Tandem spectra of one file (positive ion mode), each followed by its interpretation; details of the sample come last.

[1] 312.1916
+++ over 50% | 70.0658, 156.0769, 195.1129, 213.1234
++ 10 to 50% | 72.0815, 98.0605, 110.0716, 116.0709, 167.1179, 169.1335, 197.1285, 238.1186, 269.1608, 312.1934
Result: [M+H]+ of C15H25N3O4; probably Val-pro-pro, CC(C)C(N)C(=O)N1CCCC1C(=O)N1CCCC1C(=O)O or a near isomer. A better scan would help confirm this. Estimated probability 0.86. tR 3.9 min.
Peak assignments: 312.1934 precursor; 238.1186 C11H16N3O3+ (C4H10O lost); 213.1234 C10H17N2O3+ (C5H9NO lost); 197.1285 C10H17N2O2+; 195.1129 C10H15N2O2+; 169.1335 C9H17N2O+; 167.1179 C9H15N2O+; 156.0769 C6H10N3O2+; 116.0709 C5H10NO2+; 110.0716 C5H8N3+; 98.0605 C5H8NO+; 72.0815 C4H10N+; 70.0658 C4H8N+
Chance of each structure for C15H25N3O4 [M+H]+: 86% Val-pro-pro, CC(C)C(N)C(=O)N1CCCC1C(=O)N1CCCC1C(=O)O; 14% not listed

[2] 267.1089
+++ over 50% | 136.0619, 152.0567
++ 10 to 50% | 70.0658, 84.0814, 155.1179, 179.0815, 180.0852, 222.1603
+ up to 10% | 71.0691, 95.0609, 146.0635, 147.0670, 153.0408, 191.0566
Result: Ion formula C11H15N4O4+; adduct and structure open. A better scan would help confirm this. tR 4.5 min.

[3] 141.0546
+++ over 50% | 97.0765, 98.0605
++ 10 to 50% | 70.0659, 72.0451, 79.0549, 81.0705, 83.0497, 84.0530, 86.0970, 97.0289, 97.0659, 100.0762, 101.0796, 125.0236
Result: Neutral losses: CO2 to 97.0659. Fragments with one fitting formula: 125.0236 C6H5O3+, 97.0289 C5H5O2+, 83.0497 C5H7O+. tR 4.1 min.

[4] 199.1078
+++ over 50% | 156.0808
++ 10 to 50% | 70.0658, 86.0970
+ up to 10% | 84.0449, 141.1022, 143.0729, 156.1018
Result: Tentative composition C9H15N2O3+. Some main peaks are unassigned, so the spectrum may be mixed. tR 4.1 min.

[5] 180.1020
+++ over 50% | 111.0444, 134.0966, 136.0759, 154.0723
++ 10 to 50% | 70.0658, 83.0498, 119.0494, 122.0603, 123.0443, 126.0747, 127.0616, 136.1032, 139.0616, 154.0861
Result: Ion C10H14NO2+, likely [M+H]+ of C10H13NO2; structure open. Estimated probability 0.84. tR 4.3 min.
Peak assignments: 154.0861 C8H12NO2+ (C2H2 lost); 136.0759 C8H10NO+ (C2H4O lost); 134.0966 C9H12N+ (CH2O2 lost); 123.0443 C7H7O2+ (C3H7N lost); 122.0603 C7H8NO+ (C3H6O lost); 119.0494 C8H7O+ (C2H7NO lost); 111.0444 C6H7O2+ (C4H7N lost); 83.0498 C5H7O+ (C5H7NO lost); 70.0658 C4H8N+

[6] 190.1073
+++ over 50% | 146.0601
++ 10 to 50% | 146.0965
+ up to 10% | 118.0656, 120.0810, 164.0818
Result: Tentative composition C8H16NO4+. Some main peaks are unassigned, so the spectrum may be mixed. tR 4.0 min.

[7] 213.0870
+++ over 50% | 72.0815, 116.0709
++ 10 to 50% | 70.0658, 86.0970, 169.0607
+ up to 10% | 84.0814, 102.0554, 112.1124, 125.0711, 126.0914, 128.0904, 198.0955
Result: Ion C9H13N2O4+, likely [M+H]+ of C9H12N2O4; structure open. Estimated probability 0.73. tR 4.1 min.
Peak assignments: 169.0607 C7H9N2O3+ (C2H4O lost); 126.0914 C7H12NO+ (C2HNO3 lost); 125.0711 C6H9N2O+ (C3H4O3 lost); 116.0709 C5H10NO2+ (C4H3NO2 lost); 102.0554 C4H8NO2+; 84.0814 C5H10N+; 72.0815 C4H10N+; 70.0658 C4H8N+

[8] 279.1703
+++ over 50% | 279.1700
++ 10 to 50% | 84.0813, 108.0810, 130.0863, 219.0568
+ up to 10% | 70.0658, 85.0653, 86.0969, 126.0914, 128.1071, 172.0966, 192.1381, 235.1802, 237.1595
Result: Tentative composition C15H23N2O3+. The call may need more than this one scan. Estimated probability 0.74. tR 4.5 min.
Peak assignments: 279.1700 precursor; 237.1595 C13H21N2O2+ (C2H2O lost); 235.1802 C14H23N2O+ (CO2 lost); 192.1381 C12H18NO+ (C3H5NO2 lost); 172.0966 C8H14NO3+; 130.0863 C6H12NO2+; 128.1071 C7H14NO+; 126.0914 C7H12NO+; 108.0810 C7H10N+; 86.0969 C5H12N+; 85.0653 C5H9O+; 84.0813 C5H10N+; 70.0658 C4H8N+

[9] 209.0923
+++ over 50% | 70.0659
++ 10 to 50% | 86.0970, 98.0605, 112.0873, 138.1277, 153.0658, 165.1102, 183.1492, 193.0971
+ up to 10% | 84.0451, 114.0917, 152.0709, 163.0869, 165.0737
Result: Tentative composition C10H13N2O3+. Estimated probability 0.75. tR 4.4 min.
Peak assignments: 163.0869 C9H11N2O+ (CH2O2 lost); 153.0658 C7H9N2O2+ (C3H4O lost); 152.0709 C8H10NO2+ (C2H3NO lost); 98.0605 C5H8NO+; 84.0451 C4H6NO+; 70.0659 C4H8N+

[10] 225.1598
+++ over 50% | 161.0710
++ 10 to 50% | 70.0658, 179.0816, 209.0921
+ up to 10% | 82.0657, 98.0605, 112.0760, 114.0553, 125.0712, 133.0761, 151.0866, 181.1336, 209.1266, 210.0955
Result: Ion formula C12H21N2O2+; adduct and structure open. A better scan would help confirm this. Some main peaks are unassigned, so the spectrum may be mixed. tR 4.4 min.

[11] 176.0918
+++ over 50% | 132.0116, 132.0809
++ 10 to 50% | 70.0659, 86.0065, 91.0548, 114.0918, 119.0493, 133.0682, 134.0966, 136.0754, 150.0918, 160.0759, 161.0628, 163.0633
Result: Tentative composition C7H14NO4+. Some main peaks are unassigned, so the spectrum may be mixed. tR 4.3 min.

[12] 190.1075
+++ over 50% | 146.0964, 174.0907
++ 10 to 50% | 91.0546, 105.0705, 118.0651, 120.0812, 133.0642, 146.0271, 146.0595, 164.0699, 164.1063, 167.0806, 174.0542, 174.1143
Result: Tentative composition C8H16NO4+. Some main peaks are unassigned, so the spectrum may be mixed. tR 4.4 min.

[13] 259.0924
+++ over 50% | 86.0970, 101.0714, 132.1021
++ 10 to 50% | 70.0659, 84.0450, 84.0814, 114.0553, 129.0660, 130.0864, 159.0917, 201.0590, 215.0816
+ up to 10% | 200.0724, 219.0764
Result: Ion C10H15N2O6+, likely [M+H]+ of C10H14N2O6; structure open. Estimated probability 0.86. tR 4.2 min.
Peak assignments: 130.0864 C6H12NO2+; 129.0660 C5H9N2O2+; 114.0553 C5H8NO2+; 101.0714 C4H9N2O+; 86.0970 C5H12N+; 84.0814 C5H10N+; 84.0450 C4H6NO+; 70.0659 C4H8N+
Chance of each structure: 7% .gamma.-Glutamyl-L-glutamic Acid, NC(CCC(=O)NC(CCC(=O)O)C(=O)O)C(=O)O as [M+H-H2O]+; 5% O=C(O)CCC1N=C(O)C(CCC(=O)O)N=C1O as [M+H]+; 88% not listed

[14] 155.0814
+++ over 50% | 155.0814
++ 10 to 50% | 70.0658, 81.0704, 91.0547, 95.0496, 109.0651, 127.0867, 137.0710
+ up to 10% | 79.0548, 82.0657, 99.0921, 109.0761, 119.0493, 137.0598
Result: Ion C7H11N2O2+, likely [M+H]+ of C7H10N2O2; structure open. Estimated probability 0.77. tR 4.4 min.
Peak assignments: 155.0814 precursor; 137.0710 C7H9N2O+ (H2O lost); 127.0867 C6H11N2O+ (CO lost); 109.0761 C6H9N2+ (CH2O2 lost); 99.0921 C5H11N2+ (C2O2 lost); 95.0496 C6H7O+ (CH4N2O lost); 82.0657 C5H8N+ (C2H3NO2 lost); 81.0704 C6H9+ (CH2N2O2 lost); 79.0548 C6H7+ (CH4N2O2 lost); 70.0658 C4H8N+ (C3H3NO2 lost)

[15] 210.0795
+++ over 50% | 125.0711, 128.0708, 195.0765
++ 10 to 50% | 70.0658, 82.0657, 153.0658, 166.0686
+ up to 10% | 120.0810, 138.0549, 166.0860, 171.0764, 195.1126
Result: Tentative composition C7H16NO4S+. A better scan would help confirm this. Some main peaks are unassigned, so the spectrum may be mixed. tR 4.0 min.

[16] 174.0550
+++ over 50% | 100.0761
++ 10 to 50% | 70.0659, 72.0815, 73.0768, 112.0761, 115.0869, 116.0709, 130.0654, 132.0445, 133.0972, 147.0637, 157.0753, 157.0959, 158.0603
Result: Tentative composition C10H8NO2+. Some main peaks are unassigned, so the spectrum may be mixed. tR 4.2 min.

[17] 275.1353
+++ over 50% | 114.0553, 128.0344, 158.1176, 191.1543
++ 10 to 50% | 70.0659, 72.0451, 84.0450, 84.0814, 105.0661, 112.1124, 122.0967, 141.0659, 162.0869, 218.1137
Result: Ion C10H19N4O5+, likely [M+H]+ of C10H18N4O5; structure open. A better scan would help confirm this. Estimated probability 0.87. tR 4.5 min.
Peak assignments: 218.1137 C8H16N3O4+ (C2H3NO lost); 162.0869 C5H12N3O3+; 158.1176 C8H16NO2+; 141.0659 C6H9N2O2+; 128.0344 C5H6NO3+; 122.0967 C8H12N+; 114.0553 C5H8NO2+; 112.1124 C7H14N+; 105.0661 C3H9N2O2+; 84.0814 C5H10N+; 84.0450 C4H6NO+; 72.0451 C3H6NO+; 70.0659 C4H8N+

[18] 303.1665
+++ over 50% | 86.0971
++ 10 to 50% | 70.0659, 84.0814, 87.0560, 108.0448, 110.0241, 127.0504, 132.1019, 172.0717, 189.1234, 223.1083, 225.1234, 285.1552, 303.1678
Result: Tentative composition C12H23N4O5+. Estimated probability 0.84. tR 4.4 min.
Peak assignments: 303.1678 precursor; 225.1234 C11H17N2O3+ (CH6N2O2 lost); 223.1083 C11H15N2O3+ (CH8N2O2 lost); 189.1234 C8H17N2O3+; 172.0717 C6H10N3O3+; 132.1019 C6H14NO2+; 127.0504 C5H7N2O2+; 110.0241 C5H4NO2+; 108.0448 C6H6NO+; 87.0560 C3H7N2O+; 86.0971 C5H12N+; 84.0814 C5H10N+; 70.0659 C4H8N+
Chance of each structure for C12H22N4O5 [M+H]+: 14% Neuromedin B (1-3), CC(C)CC(NC(=O)C(CC(N)=O)NC(=O)CN)C(=O)O; 8% CC(C)CC(NC(=O)CNC(=O)CNC(=O)CN)C(=O)O; 7% Asn-Gly-Ile, CCC(C)C(NC(=O)CNC(=O)C(N)CC(N)=O)C(=O)O; 71% not listed

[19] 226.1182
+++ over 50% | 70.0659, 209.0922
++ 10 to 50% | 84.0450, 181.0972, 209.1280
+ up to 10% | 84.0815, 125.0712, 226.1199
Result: Ion C10H16N3O3+, likely [M+H]+ of C10H15N3O3; structure open. Likely class: Carboxylic acids and derivatives. Estimated probability 0.86. tR 4.4 min.
Peak assignments: 226.1199 precursor; 209.0922 C10H13N2O3+ (NH3 lost); 181.0972 C9H13N2O2+ (CH3NO lost); 125.0712 C6H9N2O+; 84.0815 C5H10N+; 84.0450 C4H6NO+; 70.0659 C4H8N+
Chance of each structure for C10H15N3O3 [M+H]+: 20% NC(=O)CCC1NC(=O)C2CCCN2C1=O (in silico); 4% NC(=O)C1CCC(=O)N2CCCC2C(=O)N1; 3% NC(=O)C1CCCN1C(=O)C1CCC(=O)N1; 73% not listed

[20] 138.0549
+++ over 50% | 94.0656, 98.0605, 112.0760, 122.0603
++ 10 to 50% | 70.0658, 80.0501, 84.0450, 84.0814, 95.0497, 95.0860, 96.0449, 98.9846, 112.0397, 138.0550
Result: Ion formula C7H8NO2+; adduct and structure open. Estimated probability 0.95. tR 4.1 min.
Peak assignments: 138.0550 precursor; 112.0397 C5H6NO2+ (C2H2 lost); 96.0449 C5H6NO+ (C2H2O lost); 95.0497 C6H7O+ (HNCO lost); 94.0656 C6H8N+ (CO2 lost); 84.0450 C4H6NO+ (C3H2O lost); 80.0501 C5H6N+ (C2H2O2 lost)

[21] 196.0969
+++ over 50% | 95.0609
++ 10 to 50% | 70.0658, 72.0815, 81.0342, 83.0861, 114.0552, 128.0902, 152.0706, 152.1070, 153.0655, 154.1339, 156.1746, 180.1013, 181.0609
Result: Ion C10H14NO3+, likely [M+H]+ of C10H13NO3; structure open. Some main peaks are unassigned, so the spectrum may be mixed. tR 4.4 min.

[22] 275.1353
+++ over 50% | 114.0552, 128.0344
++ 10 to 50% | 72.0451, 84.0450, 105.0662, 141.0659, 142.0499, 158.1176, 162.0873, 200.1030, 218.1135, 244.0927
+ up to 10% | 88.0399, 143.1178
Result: Ion C10H19N4O5+, likely [M+H]+ of C10H18N4O5; structure open. A better scan would help confirm this. Estimated probability 0.90. tR 4.1 min.
Peak assignments: 244.0927 C9H14N3O5+ (CH5N lost); 218.1135 C8H16N3O4+ (C2H3NO lost); 200.1030 C8H14N3O3+ (C2H5NO2 lost); 162.0873 C5H12N3O3+; 158.1176 C8H16NO2+; 143.1178 C7H15N2O+; 142.0499 C6H8NO3+; 141.0659 C6H9N2O2+; 128.0344 C5H6NO3+; 114.0552 C5H8NO2+; 105.0662 C3H9N2O2+; 88.0399 C3H6NO2+; 84.0450 C4H6NO+; 72.0451 C3H6NO+

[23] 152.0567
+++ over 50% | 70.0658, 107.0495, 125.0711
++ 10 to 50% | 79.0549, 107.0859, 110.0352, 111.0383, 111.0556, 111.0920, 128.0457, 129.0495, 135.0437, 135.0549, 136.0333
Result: Tentative composition C5H6N5O+. Some main peaks are unassigned, so the spectrum may be mixed. tR 4.3 min.

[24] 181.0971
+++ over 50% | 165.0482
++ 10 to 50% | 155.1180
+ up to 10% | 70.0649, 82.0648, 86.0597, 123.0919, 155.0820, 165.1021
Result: Tentative composition C9H13N2O2+. Some main peaks are unassigned, so the spectrum may be mixed. tR 4.0 min.

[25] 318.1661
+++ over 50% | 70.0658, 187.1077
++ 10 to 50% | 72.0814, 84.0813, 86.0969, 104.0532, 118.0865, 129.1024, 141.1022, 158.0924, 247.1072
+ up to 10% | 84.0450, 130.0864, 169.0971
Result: Tentative composition C13H24N3O6+. Likely class: Carboxylic acids and derivatives. Estimated probability 0.62. tR 4.0 min.
Peak assignments: 247.1072 C13H15N2O3+ (H9NO3 lost); 187.1077 C8H15N2O3+; 169.0971 C8H13N2O2+; 158.0924 C6H12N3O2+; 141.1022 C7H13N2O+; 130.0864 C6H12NO2+; 129.1024 C6H13N2O+; 118.0865 C5H12NO2+; 86.0969 C5H12N+; 84.0813 C5H10N+; 84.0450 C4H6NO+; 72.0814 C4H10N+; 70.0658 C4H8N+

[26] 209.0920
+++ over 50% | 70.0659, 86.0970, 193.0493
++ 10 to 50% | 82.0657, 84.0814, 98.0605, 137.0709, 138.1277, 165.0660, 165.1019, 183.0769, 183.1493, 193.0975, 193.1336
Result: Ion C10H13N2O3+, likely [M+H]+ of C10H12N2O3; structure open. Estimated probability 0.80. tR 4.0 min.
Peak assignments: 183.0769 C8H11N2O3+ (C2H2 lost); 165.1019 C9H13N2O+ (CO2 lost); 165.0660 C8H9N2O2+ (C2H4O lost); 137.0709 C7H9N2O+ (C3H4O2 lost); 98.0605 C5H8NO+; 84.0814 C5H10N+; 82.0657 C5H8N+; 70.0659 C4H8N+

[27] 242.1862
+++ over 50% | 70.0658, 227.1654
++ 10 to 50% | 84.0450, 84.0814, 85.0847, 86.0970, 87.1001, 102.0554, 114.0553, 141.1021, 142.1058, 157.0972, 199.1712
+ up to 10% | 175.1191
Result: Ion formula C12H24N3O2+; adduct and structure open. A better scan would help confirm this. Estimated probability 0.94. tR 4.4 min.
Peak assignments: 157.0972 C7H13N2O2+ (C5H11N lost); 141.1021 C7H13N2O+; 114.0553 C5H8NO2+; 102.0554 C4H8NO2+; 86.0970 C5H12N+; 84.0814 C5H10N+; 84.0450 C4H6NO+; 70.0658 C4H8N+
Chance of each structure for C12H23N3O2 [M+H]+: 33% 3-(4-aminobutyl)-6-(2-methylpropyl)piperazine-2,5-dione, CC(C)CC1NC(=O)C(CCCCN)NC1=O; 8% 3-(4-aminobutyl)-6-[(2S)-butan-2-yl]piperazine-2,5-dione, CCC(C)C1NC(=O)C(CCCCN)NC1=O (in silico); 59% not listed

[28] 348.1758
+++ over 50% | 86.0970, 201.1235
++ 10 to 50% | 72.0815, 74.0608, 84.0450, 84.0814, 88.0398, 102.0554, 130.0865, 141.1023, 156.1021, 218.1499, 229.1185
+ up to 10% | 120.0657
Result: [M+H]+ of C14H25N3O7; a weak lead is Ile-Asp-Thr, CCC(C)C(N)C(=O)NC(CC(=O)O)C(=O)NC(C(=O)O)C(C)O or something close to it. Estimated probability 0.51. tR 3.9 min.
Peak assignments: 229.1185 C10H17N2O4+; 218.1499 C9H20N3O3+; 201.1235 C9H17N2O3+; 156.1021 C8H14NO2+; 141.1023 C7H13N2O+; 130.0865 C6H12NO2+; 120.0657 C4H10NO3+; 102.0554 C4H8NO2+; 88.0398 C3H6NO2+; 86.0970 C5H12N+; 84.0814 C5H10N+; 84.0450 C4H6NO+; 74.0608 C3H8NO+; 72.0815 C4H10N+
Chance of each structure for C14H25N3O7 [M+H]+: 31% Ile-Asp-Thr, CCC(C)C(N)C(=O)NC(CC(=O)O)C(=O)NC(C(=O)O)C(C)O; 5% Leu-Asp-Thr, CC(C)CC(N)C(=O)NC(CC(=O)O)C(=O)NC(C(=O)O)C(C)O; 64% not listed

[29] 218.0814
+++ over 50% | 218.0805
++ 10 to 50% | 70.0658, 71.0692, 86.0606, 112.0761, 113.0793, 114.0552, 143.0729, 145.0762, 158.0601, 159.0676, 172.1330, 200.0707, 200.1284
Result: Tentative composition C12H12NO3+. tR 4.5 min.

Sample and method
Source given for the study: Streptomyces
MS platform: Q Exactive
Medium: SY
Genotype: wild type
Extract: methanol
Project: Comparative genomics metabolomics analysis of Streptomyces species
